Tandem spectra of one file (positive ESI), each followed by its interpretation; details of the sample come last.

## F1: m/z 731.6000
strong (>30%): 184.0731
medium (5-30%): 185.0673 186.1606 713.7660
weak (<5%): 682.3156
Tentatively the lipid SM 36:2;O2 (C41H81N2O6P, [M+H]+). What was isolated is the M+2 isotope of that ion. Estimated probability 0.53. RT 1113 s.

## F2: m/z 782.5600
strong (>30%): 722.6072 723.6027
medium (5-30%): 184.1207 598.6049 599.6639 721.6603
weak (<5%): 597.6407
Best ion formula, uncertain: C44H79NO8P+. What was isolated is the M+2 isotope of that ion. RT 1139 s.

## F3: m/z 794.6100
strong (>30%): 184.0644 652.5999 653.5869 [C44H77O3+]
medium (5-30%): 651.5728 734.5771 735.5389
Best ion formula, uncertain: C46H85NO7P+. This scan alone may not settle the call. Estimated probability 0.65. RT 1242 s.

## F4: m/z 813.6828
strong (>30%): 184.0626 [C11H8N2O+•]
medium (5-30%): 618.7495 651.6710 689.6261 753.6497 [C46H90O5P+] 783.4576 784.3296 795.7214
weak (<5%): 650.6870 754.5970 796.6387
Probably SM 42:2;O2, C47H93N2O6P, as [M+H]+. This scan alone may not settle the call. Estimated probability 0.73. RT 1428 s.

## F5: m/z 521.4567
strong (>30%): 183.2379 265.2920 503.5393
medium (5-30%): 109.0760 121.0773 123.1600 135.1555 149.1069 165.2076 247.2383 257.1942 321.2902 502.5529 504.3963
Ion formula C33H61O4+; adduct and structure open. This scan alone may not settle the call. Much of the strong signal is not assigned to this ion. RT 1559 s.

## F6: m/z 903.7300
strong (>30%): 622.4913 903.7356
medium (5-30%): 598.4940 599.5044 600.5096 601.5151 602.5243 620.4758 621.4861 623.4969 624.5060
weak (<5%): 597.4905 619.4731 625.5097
Unassigned. RT 1616 s.

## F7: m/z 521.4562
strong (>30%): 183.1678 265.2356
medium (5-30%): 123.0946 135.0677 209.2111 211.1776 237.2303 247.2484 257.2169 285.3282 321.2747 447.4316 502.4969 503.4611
Ion formula C33H61O4+; adduct and structure open. This scan alone may not settle the call. RT 1633 s.

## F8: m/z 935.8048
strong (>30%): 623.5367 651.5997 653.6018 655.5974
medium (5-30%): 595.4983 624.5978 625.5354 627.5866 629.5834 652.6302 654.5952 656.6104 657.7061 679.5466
Ion formula C59H108NaO6+; adduct and structure open. This scan alone may not settle the call. RT 1738 s.

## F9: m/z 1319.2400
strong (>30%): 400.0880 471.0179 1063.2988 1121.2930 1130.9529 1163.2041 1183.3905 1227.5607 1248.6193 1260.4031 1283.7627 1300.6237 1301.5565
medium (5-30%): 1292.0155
Best ion formula, uncertain: C90H160NO4+. Another ion of the same compound would help confirm this. RT 1764 s.

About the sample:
Acquired on: LTQ Velos ETD
Run type: pooled QC
Method: LC-MS/MS lipidomics, positive mode
Project: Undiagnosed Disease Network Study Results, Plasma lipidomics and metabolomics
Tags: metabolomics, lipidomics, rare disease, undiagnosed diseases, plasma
